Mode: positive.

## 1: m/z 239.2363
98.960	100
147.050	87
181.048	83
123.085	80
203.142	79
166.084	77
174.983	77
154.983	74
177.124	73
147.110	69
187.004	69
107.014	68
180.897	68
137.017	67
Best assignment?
Best ion formula, uncertain: C16H31O+. A better scan would help confirm this. Much of the strong signal is not assigned to this ion. Elutes at 1.1 min.

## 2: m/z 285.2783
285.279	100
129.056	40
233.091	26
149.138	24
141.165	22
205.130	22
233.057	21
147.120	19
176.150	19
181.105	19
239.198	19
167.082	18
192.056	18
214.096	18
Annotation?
Best ion formula, uncertain: C18H37O2+. Much of the strong signal is not assigned to this ion. Elutes at 1.0 min.

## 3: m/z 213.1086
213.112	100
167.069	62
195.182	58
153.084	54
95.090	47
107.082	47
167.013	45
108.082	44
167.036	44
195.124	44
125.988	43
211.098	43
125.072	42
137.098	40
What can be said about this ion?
Unassigned. Elutes at 1.1 min.

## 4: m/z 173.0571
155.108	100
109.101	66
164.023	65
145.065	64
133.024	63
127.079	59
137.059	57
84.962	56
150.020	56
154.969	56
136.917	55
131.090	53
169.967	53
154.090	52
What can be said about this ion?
Unknown. Elutes at 1.1 min.

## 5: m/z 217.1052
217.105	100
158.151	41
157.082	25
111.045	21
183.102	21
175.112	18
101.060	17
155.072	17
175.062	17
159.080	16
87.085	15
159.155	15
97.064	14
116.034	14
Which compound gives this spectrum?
Unknown. Elutes at 1.0 min.

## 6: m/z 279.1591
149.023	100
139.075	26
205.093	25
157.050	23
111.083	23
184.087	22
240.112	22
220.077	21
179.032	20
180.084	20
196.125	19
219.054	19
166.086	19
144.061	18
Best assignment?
C16H23O4+; most likely C16H22O4 as [M+H]+. No structure assigned. Much of the strong signal is not assigned to this ion. Elutes at 1.0 min.

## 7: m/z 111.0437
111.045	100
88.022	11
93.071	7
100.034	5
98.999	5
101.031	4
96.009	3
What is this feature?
Best ion formula, uncertain: C6H7O2+. A better scan would help confirm this. Elutes at 1.1 min.

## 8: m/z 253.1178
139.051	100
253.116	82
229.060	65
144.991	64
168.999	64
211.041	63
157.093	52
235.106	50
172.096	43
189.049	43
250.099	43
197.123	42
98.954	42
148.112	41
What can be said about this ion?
Best ion formula, uncertain: C12H17N2O4+. Much of the strong signal is not assigned to this ion. Elutes at 1.0 min.

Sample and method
Source: Homo sapiens
Mass spectrometer: maXis
Material: skin of right hand
Title: Amazon urbanization skin and environmental samples
Accession: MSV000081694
